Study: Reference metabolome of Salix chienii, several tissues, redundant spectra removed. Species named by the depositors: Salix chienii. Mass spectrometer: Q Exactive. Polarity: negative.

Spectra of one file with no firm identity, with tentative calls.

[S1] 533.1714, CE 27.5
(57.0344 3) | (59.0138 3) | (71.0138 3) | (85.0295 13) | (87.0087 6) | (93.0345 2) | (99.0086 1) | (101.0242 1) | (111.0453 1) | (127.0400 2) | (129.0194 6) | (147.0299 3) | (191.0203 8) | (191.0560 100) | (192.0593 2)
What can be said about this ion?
Tentative composition C19H33O17-. Confidence 0.82.
Peaks:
  85.0295: C4H5O2-
  87.0087: C3H3O3-
  129.0194: C5H5O4-
  191.0203: C6H7O7-
  191.0560: C7H11O6-

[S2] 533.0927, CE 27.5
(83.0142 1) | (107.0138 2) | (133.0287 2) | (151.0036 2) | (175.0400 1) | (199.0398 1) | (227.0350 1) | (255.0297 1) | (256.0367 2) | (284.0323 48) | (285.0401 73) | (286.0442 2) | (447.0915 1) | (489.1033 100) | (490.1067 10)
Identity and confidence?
Tentatively UNII-Y21Y84KXUM, O=C(O)CC(=O)OCC1OC(Oc2c(-c3ccc(O)cc3)oc3cc(O)cc(O)c3c2=O)C(O)C(O)C1O or a related isomer (C24H22O14, [M-H]-). Class: Flavonoids. Confidence 0.52.
Peaks:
  284.0323: C15H8O6-•
  285.0401: C15H9O6-
  489.1033: C23H21O12- (loss of CO2)
Ranked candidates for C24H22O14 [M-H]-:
  UNII-Y21Y84KXUM, O=C(O)CC(=O)OCC1OC(Oc2c(-c3ccc(O)cc3)oc3cc(O)cc(O)c3c2=O)C(O)C(O)C1O: 0.35
  O=C(O)CC(=O)OC1C(CO)OC(Oc2c(-c3ccc(O)cc3)oc3cc(O)cc(O)c3c2=O)C(O)C1O: 0.08
  O=C(O)CC(=O)OC1C(O)C(CO)OC(Oc2c(-c3ccc(O)cc3)oc3cc(O)cc(O)c3c2=O)C1O: 0.07
  something else: 0.50

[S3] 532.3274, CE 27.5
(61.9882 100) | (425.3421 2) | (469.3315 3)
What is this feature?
Tentative composition C30H46NO7-. Confidence 0.62.

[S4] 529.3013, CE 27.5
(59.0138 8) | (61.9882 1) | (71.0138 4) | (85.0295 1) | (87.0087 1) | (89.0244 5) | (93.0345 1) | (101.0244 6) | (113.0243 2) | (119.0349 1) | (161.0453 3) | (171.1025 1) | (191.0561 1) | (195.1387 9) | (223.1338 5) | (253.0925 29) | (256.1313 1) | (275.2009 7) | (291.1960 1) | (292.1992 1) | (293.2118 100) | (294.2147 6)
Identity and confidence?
Tentatively the lipid MGMG 18:3;O (C27H46O10, [M-H]-). Confidence 0.59.
Peaks:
  59.0138: C2H3O2-
  71.0138: C3H3O2-
  89.0244: C3H5O3-
  101.0244: C4H5O3-
  195.1387: C12H19O2-
  223.1338: C13H19O3-
  253.0925: C9H17O8-
  275.2009: C18H27O2-
  293.2118: C18H29O3-

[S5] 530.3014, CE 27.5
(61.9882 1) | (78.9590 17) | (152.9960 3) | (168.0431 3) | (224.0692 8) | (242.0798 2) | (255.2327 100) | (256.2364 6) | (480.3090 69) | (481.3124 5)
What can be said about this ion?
Likely the lipid LPC 16:0 (C24H50NO7P, [M+Cl]-). Confidence 0.85.
Peaks:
  255.2327: C16H31O2-

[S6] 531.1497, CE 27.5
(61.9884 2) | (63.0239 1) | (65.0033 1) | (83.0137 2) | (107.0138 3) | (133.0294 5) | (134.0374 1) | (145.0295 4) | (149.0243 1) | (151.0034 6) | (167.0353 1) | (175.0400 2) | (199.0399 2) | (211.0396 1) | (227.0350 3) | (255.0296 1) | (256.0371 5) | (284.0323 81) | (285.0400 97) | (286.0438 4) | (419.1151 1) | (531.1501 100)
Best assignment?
Tentatively Luteolin 7-[6''-(2-methylbutyryl)glucoside], CCC(C)C(=O)OCC1OC(Oc2cc(O)c3c(=O)cc(-c4ccc(O)c(O)c4)oc3c2)C(O)C(O)C1O or a related isomer (C26H28O12, [M-H]-). Class: Flavonoids. Confidence 0.50.
Peaks:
  133.0294: C8H5O2-
  145.0295: C9H5O2-
  284.0323: C15H8O6-•
  285.0400: C15H9O6-
  531.1501: C26H27O12- precursor

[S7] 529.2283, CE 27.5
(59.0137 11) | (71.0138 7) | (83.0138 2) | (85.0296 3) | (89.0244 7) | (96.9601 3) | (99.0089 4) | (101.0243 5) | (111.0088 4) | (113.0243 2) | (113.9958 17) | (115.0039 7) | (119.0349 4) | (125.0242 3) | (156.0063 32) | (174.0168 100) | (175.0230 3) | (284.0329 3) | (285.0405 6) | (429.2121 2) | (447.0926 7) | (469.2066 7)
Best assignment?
Tentative composition C25H37O12-. Confidence 0.51.
Peaks:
  59.0137: C2H3O2-
  71.0138: C3H3O2-
  89.0244: C3H5O3-
  101.0243: C4H5O3-
  111.0088: C5H3O3-
  113.9958: C4H2O4-•
  115.0039: C4H3O4-
  156.0063: C6H4O5-•
  174.0168: C6H6O6-•
  285.0405: C15H9O6-

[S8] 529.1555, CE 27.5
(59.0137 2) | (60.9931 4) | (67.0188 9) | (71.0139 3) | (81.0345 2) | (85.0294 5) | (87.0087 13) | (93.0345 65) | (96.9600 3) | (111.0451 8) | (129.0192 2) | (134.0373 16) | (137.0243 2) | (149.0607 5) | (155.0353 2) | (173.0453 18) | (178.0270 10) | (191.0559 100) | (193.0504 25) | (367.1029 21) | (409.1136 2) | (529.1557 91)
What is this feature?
Tentatively COc1cc(C=CC(=O)OC2CC(O)(C(=O)O)CC(O)C2O)ccc1OC1OC(CO)C(O)C(O)C1O or a related isomer (C23H30O14, [M-H]-). Confidence 0.53.
Peaks:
  67.0188: C4H3O-
  85.0294: C4H5O2-
  87.0087: C3H3O3-
  93.0345: C6H5O-
  111.0451: C6H7O2-
  134.0373: C8H6O2-•
  149.0607: C9H9O2-
  173.0453: C7H9O5-
  178.0270: C9H6O4-•
  191.0559: C7H11O6-
  193.0504: C10H9O4-
  367.1029: C17H19O9- (loss of C6H10O5)
  529.1557: C23H29O14- precursor
Ranked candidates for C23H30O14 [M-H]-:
  COc1cc(C=CC(=O)OC2CC(O)(C(=O)O)CC(O)C2O)ccc1OC1OC(CO)C(O)C(O)C1O: 0.19
  something else: 0.81
